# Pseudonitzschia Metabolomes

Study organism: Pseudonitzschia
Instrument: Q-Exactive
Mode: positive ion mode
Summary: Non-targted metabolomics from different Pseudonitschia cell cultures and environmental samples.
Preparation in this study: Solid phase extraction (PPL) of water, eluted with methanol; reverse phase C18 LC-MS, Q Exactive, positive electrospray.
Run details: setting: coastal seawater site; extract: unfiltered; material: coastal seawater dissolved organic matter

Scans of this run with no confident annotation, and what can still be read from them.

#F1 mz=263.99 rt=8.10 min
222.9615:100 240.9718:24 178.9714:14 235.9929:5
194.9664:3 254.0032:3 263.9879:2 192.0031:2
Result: Reads as inorganic or metal-containing ion.

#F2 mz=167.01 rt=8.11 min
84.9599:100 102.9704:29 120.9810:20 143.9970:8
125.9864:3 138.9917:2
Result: Probably not a sample metabolite as such: calcium adduct ion, CaC3H8N2O2Na+.

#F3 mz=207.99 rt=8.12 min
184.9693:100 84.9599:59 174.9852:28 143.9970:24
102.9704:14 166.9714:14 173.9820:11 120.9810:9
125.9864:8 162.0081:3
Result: Reads as inorganic or metal-containing ion.

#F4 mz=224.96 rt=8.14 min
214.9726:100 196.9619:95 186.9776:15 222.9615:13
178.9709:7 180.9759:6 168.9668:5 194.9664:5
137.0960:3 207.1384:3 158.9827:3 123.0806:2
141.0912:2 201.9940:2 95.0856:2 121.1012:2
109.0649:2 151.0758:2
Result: Reads as inorganic or metal-containing ion.

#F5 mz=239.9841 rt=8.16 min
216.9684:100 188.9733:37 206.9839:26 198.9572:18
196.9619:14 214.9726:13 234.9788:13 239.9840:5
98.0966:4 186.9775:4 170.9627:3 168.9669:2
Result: Reads as inorganic or metal-containing ion.

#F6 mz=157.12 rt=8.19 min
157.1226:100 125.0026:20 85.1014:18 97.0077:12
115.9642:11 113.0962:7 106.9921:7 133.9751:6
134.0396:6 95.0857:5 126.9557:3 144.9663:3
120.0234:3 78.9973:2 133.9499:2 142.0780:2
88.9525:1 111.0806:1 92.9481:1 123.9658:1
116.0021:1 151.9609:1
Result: Small ions: 113.0962 C7H13O+, 111.0806 C7H11O+, 85.1014 C6H13+.

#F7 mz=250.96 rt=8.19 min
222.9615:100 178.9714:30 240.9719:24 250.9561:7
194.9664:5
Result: Reads as inorganic or metal-containing ion.

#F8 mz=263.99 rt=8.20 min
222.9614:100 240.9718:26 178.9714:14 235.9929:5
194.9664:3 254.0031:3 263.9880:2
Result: Reads as inorganic or metal-containing ion.

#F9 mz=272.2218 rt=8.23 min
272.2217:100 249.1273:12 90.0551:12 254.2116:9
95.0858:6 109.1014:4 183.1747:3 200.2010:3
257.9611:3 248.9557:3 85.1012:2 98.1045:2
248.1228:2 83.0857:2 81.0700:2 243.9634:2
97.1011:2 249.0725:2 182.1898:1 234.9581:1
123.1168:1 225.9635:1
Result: Small ions: 123.1168 C9H15+, 109.1014 C8H13+, 97.1011 C7H13+, 95.0858 C7H11+, 90.0551 C3H8NO2+, 85.1012 C6H13+, 83.0857 C6H11+, 81.0700 C6H9+.

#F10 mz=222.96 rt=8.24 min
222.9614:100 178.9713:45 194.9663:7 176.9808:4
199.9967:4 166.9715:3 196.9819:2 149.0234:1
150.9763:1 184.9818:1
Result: Reads as inorganic or metal-containing ion.

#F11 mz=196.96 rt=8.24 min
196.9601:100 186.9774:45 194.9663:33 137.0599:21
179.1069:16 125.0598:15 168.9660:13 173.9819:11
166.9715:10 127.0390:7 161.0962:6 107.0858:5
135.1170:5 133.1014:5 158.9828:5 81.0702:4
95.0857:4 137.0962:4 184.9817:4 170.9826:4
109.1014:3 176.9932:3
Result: Reads as inorganic or metal-containing ion. This scan alone may not settle the call.

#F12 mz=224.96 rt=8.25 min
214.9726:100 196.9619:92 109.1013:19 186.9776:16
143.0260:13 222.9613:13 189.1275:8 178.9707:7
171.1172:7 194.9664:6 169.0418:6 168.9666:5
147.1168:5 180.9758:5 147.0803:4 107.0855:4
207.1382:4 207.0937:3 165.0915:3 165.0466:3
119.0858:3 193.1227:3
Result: Reads as inorganic or metal-containing ion.

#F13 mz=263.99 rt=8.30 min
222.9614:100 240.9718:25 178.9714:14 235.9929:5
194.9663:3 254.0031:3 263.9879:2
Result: Reads as inorganic or metal-containing ion.

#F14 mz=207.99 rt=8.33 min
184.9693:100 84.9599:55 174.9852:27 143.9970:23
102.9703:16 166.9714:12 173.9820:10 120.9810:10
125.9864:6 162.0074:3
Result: Reads as inorganic or metal-containing ion.

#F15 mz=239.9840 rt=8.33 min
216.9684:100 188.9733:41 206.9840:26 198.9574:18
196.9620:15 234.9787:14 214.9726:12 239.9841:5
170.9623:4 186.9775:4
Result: Reads as inorganic or metal-containing ion.

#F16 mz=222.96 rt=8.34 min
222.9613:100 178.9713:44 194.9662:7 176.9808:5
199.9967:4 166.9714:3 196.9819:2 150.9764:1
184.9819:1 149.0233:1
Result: Reads as inorganic or metal-containing ion.

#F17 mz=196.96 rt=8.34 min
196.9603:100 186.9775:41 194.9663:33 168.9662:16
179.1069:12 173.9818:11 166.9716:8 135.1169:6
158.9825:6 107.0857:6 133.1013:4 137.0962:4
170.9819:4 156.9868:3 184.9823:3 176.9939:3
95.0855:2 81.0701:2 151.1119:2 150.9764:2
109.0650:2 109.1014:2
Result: Reads as inorganic or metal-containing ion. This scan alone may not settle the call.

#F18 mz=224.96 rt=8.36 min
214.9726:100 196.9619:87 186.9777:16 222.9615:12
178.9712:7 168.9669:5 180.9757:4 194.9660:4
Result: Reads as inorganic or metal-containing ion.

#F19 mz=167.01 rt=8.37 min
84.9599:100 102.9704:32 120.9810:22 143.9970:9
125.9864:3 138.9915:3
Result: Probably not a sample metabolite as such: calcium adduct ion, CaC3H8N2O2Na+.

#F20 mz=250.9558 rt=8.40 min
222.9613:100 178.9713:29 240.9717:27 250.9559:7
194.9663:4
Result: Reads as inorganic or metal-containing ion.

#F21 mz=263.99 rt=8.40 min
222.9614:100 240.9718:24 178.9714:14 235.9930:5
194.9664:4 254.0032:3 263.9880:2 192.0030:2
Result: Reads as inorganic or metal-containing ion.

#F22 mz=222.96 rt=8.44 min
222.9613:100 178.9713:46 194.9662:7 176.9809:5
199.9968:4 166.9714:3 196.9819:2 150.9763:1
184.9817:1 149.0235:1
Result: Reads as inorganic or metal-containing ion.
